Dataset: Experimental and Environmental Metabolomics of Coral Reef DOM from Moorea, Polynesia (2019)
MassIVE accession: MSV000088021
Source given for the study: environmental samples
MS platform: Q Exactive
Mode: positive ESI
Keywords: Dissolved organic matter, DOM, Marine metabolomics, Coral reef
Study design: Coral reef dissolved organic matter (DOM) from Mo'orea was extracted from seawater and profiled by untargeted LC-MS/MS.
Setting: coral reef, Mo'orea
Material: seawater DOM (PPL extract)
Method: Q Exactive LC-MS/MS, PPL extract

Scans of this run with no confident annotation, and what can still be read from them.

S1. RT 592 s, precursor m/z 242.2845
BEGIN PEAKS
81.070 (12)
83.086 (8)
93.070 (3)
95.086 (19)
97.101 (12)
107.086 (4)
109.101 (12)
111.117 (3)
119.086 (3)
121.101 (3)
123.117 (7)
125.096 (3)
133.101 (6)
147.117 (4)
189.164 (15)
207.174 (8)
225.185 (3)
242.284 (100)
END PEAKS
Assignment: Best ion formula, uncertain: C16H36N+.

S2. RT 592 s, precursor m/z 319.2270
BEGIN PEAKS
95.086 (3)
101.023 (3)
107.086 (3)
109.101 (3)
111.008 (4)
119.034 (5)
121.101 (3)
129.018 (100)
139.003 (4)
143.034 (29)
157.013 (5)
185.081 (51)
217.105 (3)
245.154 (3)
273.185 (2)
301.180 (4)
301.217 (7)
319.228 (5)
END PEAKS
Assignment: Composition C20H31O3+; not identified further. A better scan would help confirm this. Much of the strong signal is not assigned to this ion.

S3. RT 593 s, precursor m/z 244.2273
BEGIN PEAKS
81.070 (11) = C6H9+
83.086 (9) = C6H11+
85.065 (1)
85.101 (20) = C6H13+
95.086 (37) = C7H11+
97.101 (6) = C7H13+
109.101 (25) = C8H13+
121.101 (2)
123.117 (6) = C9H15+
135.117 (1)
151.148 (2)
165.164 (2)
183.174 (13) = C12H23O+ (C2H7NO lost)
191.180 (4)
226.181 (1)
226.217 (29) = C14H28NO+ (H2O lost)
227.201 (100) = C14H27O2+ (NH3 lost)
244.227 (99) = C14H30NO2+ precursor
END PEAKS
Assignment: Tentatively N-lauroylethanolamine, CCCCCCCCCCCC(=O)NCCO or a related isomer (C14H29NO2, [M+H]+).
Structure candidates for C14H29NO2 [M+H]+, most likely first: N-lauroylethanolamine, CCCCCCCCCCCC(=O)NCCO, p=52% | N-(3-hydroxypropyl)undecanamide, CCCCCCCCCCC(=O)NCCCO, p=11% | 2-aminoethyl dodecanoate, CCCCCCCCCCCC(=O)OCCN, p=5% | none of these, p=32%

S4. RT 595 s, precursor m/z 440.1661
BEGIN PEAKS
81.070 (26) = C6H9+
93.070 (20) = C7H9+
95.049 (15) = C6H7O+
95.086 (22) = C7H11+
107.086 (20) = C8H11+
109.101 (18) = C8H13+
119.086 (16) = C9H11+
121.101 (27) = C9H13+
123.117 (17) = C9H15+
133.101 (17) = C10H13+
147.117 (19) = C11H15+
149.096 (18) = C10H13O+
161.133 (17) = C12H17+
165.128 (15) = C11H17O+
259.206 (18) = C18H27O+
277.216 (100) = C18H29O2+
294.244 (19)
405.235 (16)
END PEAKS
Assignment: Best ion formula, uncertain: C22H31ClNO4S+.
Structure candidates for C22H30ClNO4S [M+H]+, most likely first: Cc1cc(Cl)ccc1S(=O)(=O)NCC1C2CCC(CC2)C1C=CCCCC(=O)O, p=11% | none of these, p=89%

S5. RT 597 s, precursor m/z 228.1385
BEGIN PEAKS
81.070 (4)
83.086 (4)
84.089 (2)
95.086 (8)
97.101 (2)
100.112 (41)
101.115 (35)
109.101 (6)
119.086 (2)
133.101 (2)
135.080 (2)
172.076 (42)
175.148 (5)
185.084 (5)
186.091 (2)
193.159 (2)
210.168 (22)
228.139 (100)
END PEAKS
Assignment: C15H18NO+; most likely C15H17NO as [M+H]+. No structure assigned.

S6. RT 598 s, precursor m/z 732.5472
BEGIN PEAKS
81.070 (3)
87.044 (3)
93.070 (3)
95.049 (3)
95.086 (3)
97.065 (6) = C6H9O+
99.081 (6) = C6H11O+
101.096 (5) = C6H13O+
107.086 (3)
109.065 (3)
115.076 (23) = C6H11O2+
117.091 (100) = C6H13O2+
119.086 (2)
157.123 (3)
159.138 (3)
175.133 (41) = C9H19O3+
233.175 (17) = C12H25O4+
291.217 (4)
END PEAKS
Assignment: [M+NH4]+ of C36H74O13; best candidate, uncertain: PPG (12), CC(O)COC(C)COC(C)COC(C)COC(C)COC(C)COC(C)COC(C)COC(C)COC(C)COC(C)COC(C)CO.
Structure candidates for C36H74O13 [M+NH4]+, most likely first: PPG (12), CC(O)COC(C)COC(C)COC(C)COC(C)COC(C)COC(C)COC(C)COC(C)COC(C)COC(C)COC(C)CO, p=67% | OCCCOCCCOCCCOCCCOCCCOCCCOCCCOCCCOCCCOCCCOCCCOCCCO, p=5% | none of these, p=28%

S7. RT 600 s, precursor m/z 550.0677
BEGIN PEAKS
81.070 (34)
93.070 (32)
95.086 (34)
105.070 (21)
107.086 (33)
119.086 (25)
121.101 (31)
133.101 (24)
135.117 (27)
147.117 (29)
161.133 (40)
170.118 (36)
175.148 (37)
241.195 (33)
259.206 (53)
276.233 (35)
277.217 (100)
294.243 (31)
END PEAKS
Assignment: By mass alone: 170.118 C9H16NO2+, 161.133 C12H17+, 147.117 C11H15+, 135.117 C10H15+, 133.101 C10H13+, 121.101 C9H13+, 119.086 C9H11+, 107.086 C8H11+, 105.070 C8H9+, 95.086 C7H11+, 93.070 C7H9+, 81.070 C6H9+. No formula scored well. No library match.

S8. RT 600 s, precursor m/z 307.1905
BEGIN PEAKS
81.070 (64) = C6H9+
93.070 (52) = C7H9+
95.086 (91) = C7H11+
107.086 (72) = C8H11+
109.101 (85) = C8H13+
119.086 (68) = C9H11+
121.101 (63) = C9H13+
133.101 (56) = C10H13+
145.101 (68) = C11H13+
147.117 (53) = C11H15+
159.117 (54) = C12H15+
173.133 (61) = C13H17+
191.107 (65) = C12H15O2+
233.154 (79) = C15H21O2+ (C3H6O2 lost)
275.164 (54) = C17H23O3+ (CH4O lost)
289.180 (91) = C18H25O3+ (H2O lost)
289.216 (100)
307.190 (76) = C18H27O4+ precursor
END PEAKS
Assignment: Composition C18H27O4+; not identified further.

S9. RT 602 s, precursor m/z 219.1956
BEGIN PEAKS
83.086 (13) = C6H11+
89.060 (100)
101.096 (22) = C6H13O+
107.070 (17) = C4H11O3+
119.086 (1)
121.065 (2)
131.086 (2)
145.102 (2)
145.122 (7) = C8H17O2+ (C4H10O lost)
159.081 (1)
159.117 (3)
161.133 (3)
163.133 (6) = C8H19O3+ (C4H8 lost)
173.133 (3)
177.128 (2)
201.127 (2)
201.164 (3)
219.195 (2) = C12H27O3+ precursor
END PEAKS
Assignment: Tentatively 1-[2-(2-butoxyethoxy)ethoxy]butane, CCCCOCCOCCOCCCC or a related isomer (C12H26O3, [M+H]+). Likely class: Organooxygen compounds.

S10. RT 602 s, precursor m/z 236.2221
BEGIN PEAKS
83.086 (13) = C6H11+
89.060 (100)
101.096 (28) = C6H13O+
107.070 (22) = C4H11O3+
142.123 (1)
145.122 (34)
163.133 (24) = C8H19O3+ (C4H11N lost)
219.196 (38) = C12H27O3+ (NH3 lost)
END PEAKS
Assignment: [M+NH4]+ of C12H26O3, probably 1-[2-(2-butoxyethoxy)ethoxy]butane, CCCCOCCOCCOCCCC. Likely class: Organooxygen compounds.
Structure candidates for C12H26O3 [M+NH4]+, most likely first: 1-[2-(2-butoxyethoxy)ethoxy]butane, CCCCOCCOCCOCCCC, p=80% | none of these, p=20%

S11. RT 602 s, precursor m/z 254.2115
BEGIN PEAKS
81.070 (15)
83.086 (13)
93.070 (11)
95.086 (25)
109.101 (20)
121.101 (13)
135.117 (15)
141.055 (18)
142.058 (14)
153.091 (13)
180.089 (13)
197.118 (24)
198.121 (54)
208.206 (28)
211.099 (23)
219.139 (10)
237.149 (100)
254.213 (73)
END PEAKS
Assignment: Composition C15H28NO2+; not identified further.

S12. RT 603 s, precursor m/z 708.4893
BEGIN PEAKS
87.044 (26) = C4H7O2+
89.060 (100) = C4H9O2+
121.065 (12) = C8H9O+
131.070 (10) = C6H11O3+
133.086 (82) = C6H13O3+
147.081 (7) = C10H11O+
149.096 (5) = C10H13O+
165.091 (8) = C10H13O2+
175.096 (6) = C8H15O4+
177.112 (26) = C8H17O4+
209.117 (5) = C12H17O3+
221.138 (4)
233.190 (10) = C16H25O+
259.206 (4)
277.216 (11) = C18H29O2+
321.243 (4) = C20H33O3+
447.258 (4)
559.385 (11) = C30H55O9+
END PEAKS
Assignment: [M+NH4]+ of C36H66O12; best candidate, uncertain: Octoxynol-11, CC(C)(C)CC(C)(C)c1ccc(OCCOCCOCCOCCOCCOCCOCCOCCOCCOCCOCCO)cc1.
Structure candidates for C36H66O12 [M+NH4]+, most likely first: Octoxynol-11, CC(C)(C)CC(C)(C)c1ccc(OCCOCCOCCOCCOCCOCCOCCOCCOCCOCCOCCO)cc1, p=57% | CCCCCCCCc1ccc(OCCOCCOCCOCCOCCOCCOCCOCCOCCOCCOCCO)cc1, p=8% | none of these, p=35%

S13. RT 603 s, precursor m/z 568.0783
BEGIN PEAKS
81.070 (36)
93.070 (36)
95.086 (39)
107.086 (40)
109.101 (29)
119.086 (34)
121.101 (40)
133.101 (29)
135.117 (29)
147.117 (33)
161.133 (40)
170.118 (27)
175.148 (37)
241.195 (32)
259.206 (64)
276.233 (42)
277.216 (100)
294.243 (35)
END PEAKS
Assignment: By mass alone: 170.118 C9H16NO2+, 161.133 C12H17+, 147.117 C11H15+, 135.117 C10H15+, 133.101 C10H13+, 121.101 C9H13+, 119.086 C9H11+, 109.101 C8H13+, 107.086 C8H11+, 95.086 C7H11+, 93.070 C7H9+, 81.070 C6H9+. No formula scored well. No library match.

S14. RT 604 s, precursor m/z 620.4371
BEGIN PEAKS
87.044 (17) = C4H7O2+
89.060 (100) = C4H9O2+
121.065 (18) = C8H9O+
131.070 (7) = C6H11O3+
133.086 (79) = C6H13O3+
147.081 (7) = C10H11O+
155.071 (3)
165.091 (13) = C10H13O2+
175.097 (4) = C8H15O4+
177.112 (26) = C8H17O4+
209.117 (9) = C12H17O3+
221.139 (4)
233.190 (8) = C16H25O+
277.217 (9) = C18H29O2+
315.181 (6) = C16H27O6+
321.243 (3)
359.207 (16) = C18H31O7+
471.332 (17) = C26H47O7+
END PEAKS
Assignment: Tentatively CCCCCCCCc1ccc(OCCOCCOCCOCCOCCOCCOCCOCCOCCO)cc1 or a related isomer (C32H58O10, [M+NH4]+).
Structure candidates for C32H58O10 [M+NH4]+, most likely first: Igepal CA, CC(C)(C)CC(C)(C)c1ccc(OCCOCCOCCOCCOCCOCCOCCOCCOCCO)cc1, p=30% | CCCCCCCCc1ccc(OCCOCCOCCOCCOCCOCCOCCOCCOCCO)cc1, p=14% | none of these, p=56%

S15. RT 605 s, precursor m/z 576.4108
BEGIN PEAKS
87.044 (12) = C4H7O2+
89.060 (100) = C4H9O2+
93.070 (5) = C7H9+
121.065 (34) = C8H9O+
131.070 (5) = C6H11O3+
133.086 (87) = C6H13O3+
147.081 (9) = C10H11O+
149.096 (4)
165.091 (23) = C10H13O2+
177.112 (24) = C8H17O4+
209.117 (15) = C12H17O3+
221.138 (4) = C10H21O5+
233.190 (9) = C16H25O+
271.154 (11) = C14H23O5+
277.217 (9) = C18H29O2+
315.181 (52) = C16H27O6+
321.243 (5)
427.306 (25) = C24H43O6+
END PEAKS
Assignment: Tentatively CCCCCCCCc1ccc(OCCOCCOCCOCCOCCOCCOCCOCCO)cc1 or a related isomer (C30H54O9, [M+NH4]+).
Structure candidates for C30H54O9 [M+NH4]+, most likely first: Anapoe-X-114, CC(C)(C)CC(C)(C)c1ccc(OCCOCCOCCOCCOCCOCCOCCOCCO)cc1, p=13% | CCCCCCCCc1ccc(OCCOCCOCCOCCOCCOCCOCCOCCO)cc1, p=9% | none of these, p=78%

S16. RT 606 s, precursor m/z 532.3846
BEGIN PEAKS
87.044 (7) = C4H7O2+
89.060 (100)
93.070 (6) = C7H9+
107.085 (5) = C8H11+
119.086 (6) = C9H11+
121.065 (19) = C8H9O+
133.086 (84)
135.081 (5) = C9H11O+
147.081 (11) = C10H11O+
149.097 (5) = C10H13O+
165.091 (14) = C10H13O2+
177.113 (23)
209.117 (17) = C12H17O3+
221.138 (6)
233.190 (5) = C16H25O+
271.154 (30) = C14H23O5+
321.243 (10)
383.279 (7) = C22H39O5+
END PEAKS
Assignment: Tentatively CC(C)(C)CC(C)(C)c1ccc(OCCOCCOCCOCCOCCOCCOCCO)cc1 or a related isomer (C28H50O8, [M+NH4]+). Likely class: Benzene and substituted derivatives.
Structure candidates for C28H50O8 [M+NH4]+, most likely first: CC(C)(C)CC(C)(C)c1ccc(OCCOCCOCCOCCOCCOCCOCCO)cc1, p=27% | CCCCCCCCc1ccc(OCCOCCOCCOCCOCCOCCOCCO)cc1, p=8% | none of these, p=65%

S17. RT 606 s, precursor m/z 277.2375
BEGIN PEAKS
81.070 (3)
83.086 (3)
85.101 (22) = C6H13+
89.060 (100)
95.086 (3)
107.070 (5) = C4H11O3+
107.085 (3)
121.101 (3)
133.086 (19)
137.060 (9)
151.097 (31) = C6H15O4+
175.058 (4)
189.074 (7)
203.088 (6)
217.103 (3)
217.159 (3)
245.154 (4)
259.204 (3)
END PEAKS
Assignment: [M+H]+ of C15H32O4, probably 2-[2-(2-nonoxyethoxy)ethoxy]ethanol, CCCCCCCCCOCCOCCOCCO.
Structure candidates for C15H32O4 [M+H]+, most likely first: 2-[2-(2-nonoxyethoxy)ethoxy]ethanol, CCCCCCCCCOCCOCCOCCO, p=71% | 2-[2-[2-(2-methyloctoxy)ethoxy]ethoxy]ethanol, CCCCCCC(C)COCCOCCOCCO, p=3% | none of these, p=26%

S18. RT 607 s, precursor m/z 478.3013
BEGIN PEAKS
79.054 (5) = C6H7+
81.070 (4) = C6H9+
83.086 (9) = C6H11+
93.070 (5) = C7H9+
97.101 (40) = C7H13+
107.086 (20) = C8H11+
125.096 (74) = C8H13O+
135.080 (15) = C9H11O+
153.091 (15) = C9H13O2+
157.122 (6) = C9H17O2+
171.102 (13) = C9H15O3+
185.117 (5) = C10H17O3+
189.112 (25) = C9H17O4+
203.128 (49) = C10H19O4+
227.128 (47) = C12H19O4+
259.154 (100) = C13H23O5+
429.250 (4)
443.264 (78) = C23H39O8+ (H2O + NH3 lost)
END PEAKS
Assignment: Best ion formula, uncertain: C23H44NO9+.

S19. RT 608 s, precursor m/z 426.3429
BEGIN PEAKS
81.070 (20) = C6H9+
85.101 (22) = C6H13+
89.060 (100) = C4H9O2+
93.070 (14) = C7H9+
95.086 (19) = C7H11+
107.086 (18) = C8H11+
109.101 (20) = C8H13+
119.086 (14) = C9H11+
121.101 (16) = C9H13+
133.086 (49) = C6H13O3+
133.101 (15) = C10H13+
149.096 (14) = C10H13O+
159.117 (13) = C12H15+
177.112 (15) = C8H17O4+
283.175 (14) = C12H27O7+
310.310 (14) = C20H40NO+
408.367 (24)
409.314 (17)
END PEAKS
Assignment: C21H48NO7+; most likely C21H44O7 as [M+NH4]+. No structure assigned. A better scan would help confirm this.
Structure candidates for C21H44O7 [M+NH4]+, most likely first: CCCCCCCCCOCCOCCOCCOCCOCCOCCO, p=16% | none of these, p=84%

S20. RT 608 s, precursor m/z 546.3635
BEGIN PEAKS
75.044 (8) = C3H7O2+
81.070 (6) = C6H9+
85.029 (9) = C4H5O2+
89.060 (30) = C4H9O2+
93.070 (10) = C7H9+
95.049 (7) = C6H7O+
95.086 (7) = C7H11+
107.086 (7) = C8H11+
119.086 (6) = C9H11+
121.065 (45) = C8H9O+
129.055 (6) = C6H9O3+
133.086 (21) = C6H13O3+
147.080 (7) = C10H11O+
165.091 (36) = C10H13O2+
209.116 (9)
270.316 (13) = C18H40N+
271.154 (100) = C14H23O5+
383.280 (23) = C22H39O5+
END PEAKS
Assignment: C28H52NO9+; most likely C28H48O9 as [M+NH4]+. No structure assigned.

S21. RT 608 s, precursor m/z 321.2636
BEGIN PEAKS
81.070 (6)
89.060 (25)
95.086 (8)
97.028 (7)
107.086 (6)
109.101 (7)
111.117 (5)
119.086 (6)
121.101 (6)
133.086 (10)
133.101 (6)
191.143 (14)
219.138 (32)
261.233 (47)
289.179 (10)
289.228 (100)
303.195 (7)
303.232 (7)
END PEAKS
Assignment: By mass alone: 133.086 C6H13O3+, 121.101 C9H13+, 119.086 C9H11+, 111.117 C8H15+, 109.101 C8H13+, 107.086 C8H11+, 97.028 C5H5O2+, 95.086 C7H11+, 89.060 C4H9O2+, 81.070 C6H9+. Often a marker: 89.060 (polyethylene glycol unit); isomers are possible. No formula scored well. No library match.

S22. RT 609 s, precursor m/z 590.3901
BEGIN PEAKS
75.045 (5) = C3H7O2+
85.029 (7) = C4H5O2+
89.060 (47) = C4H9O2+
93.070 (8) = C7H9+
107.086 (5) = C8H11+
121.065 (54) = C8H9O+
133.086 (41) = C6H13O3+
147.081 (9) = C10H11O+
165.091 (42) = C10H13O2+
177.112 (6) = C8H17O4+
209.117 (16) = C12H17O3+
233.190 (10) = C16H25O+
270.316 (12) = C18H40N+
271.154 (9) = C14H23O5+
277.217 (13) = C18H29O2+
315.181 (100) = C16H27O6+
427.306 (55) = C24H43O6+
590.388 (5) = C30H56NO10+ precursor
END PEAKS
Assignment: Best ion formula, uncertain: C30H56NO10+.

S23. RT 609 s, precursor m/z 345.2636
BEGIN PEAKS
81.070 (34) = C6H9+
85.101 (60) = C6H13+
93.070 (30) = C7H9+
95.086 (60) = C7H11+
107.086 (22) = C8H11+
113.096 (72) = C7H13O+
121.101 (61) = C9H13+
139.112 (59) = C9H15O+
147.117 (30) = C11H15+
149.096 (29) = C10H13O+
155.107 (18) = C9H15O2+
165.127 (36) = C11H17O+
183.138 (25) = C11H19O2+
185.117 (27) = C10H17O3+
217.143 (26) = C11H21O4+
277.216 (100) = C18H29O2+ (CH8O3 lost)
295.227 (38) = C18H31O3+ (CH6O2 lost)
309.242 (64) = C19H33O3+ (2 H2O lost)
END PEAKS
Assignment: Tentatively the lipid FA 18:1;O3 methyl ester (C19H36O5, [M+H]+).

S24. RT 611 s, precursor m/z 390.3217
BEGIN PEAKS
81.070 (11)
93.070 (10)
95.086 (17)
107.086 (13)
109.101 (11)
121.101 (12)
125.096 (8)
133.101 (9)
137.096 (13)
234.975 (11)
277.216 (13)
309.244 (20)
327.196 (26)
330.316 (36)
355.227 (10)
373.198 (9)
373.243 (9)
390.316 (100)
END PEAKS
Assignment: By mass alone: 137.096 C9H13O+, 133.101 C10H13+, 125.096 C8H13O+, 121.101 C9H13+, 109.101 C8H13+, 107.086 C8H11+, 95.086 C7H11+, 93.070 C7H9+, 81.070 C6H9+. No formula scored well. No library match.

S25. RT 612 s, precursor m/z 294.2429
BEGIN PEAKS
81.070 (14) = C6H9+
93.070 (16) = C7H9+
95.086 (13) = C7H11+
107.086 (18) = C8H11+
121.101 (11) = C9H13+
151.112 (13) = C10H15O+
159.138 (11) = C9H19O2+
161.096 (26) = C11H13O+
161.132 (11) = C12H17+
165.055 (13)
170.118 (30) = C9H16NO2+
199.148 (17) = C15H19+ (C3H13NO2 lost)
203.107 (17)
231.175 (23) = C16H23O+ (C2H9NO lost)
231.210 (11) = C17H27+ (CH5NO2 lost)
259.170 (100)
259.206 (27) = C18H27O+ (H2O + NH3 lost)
277.216 (40) = C18H29O2+ (NH3 lost)
END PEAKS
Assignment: Composition C18H32NO2+; not identified further.
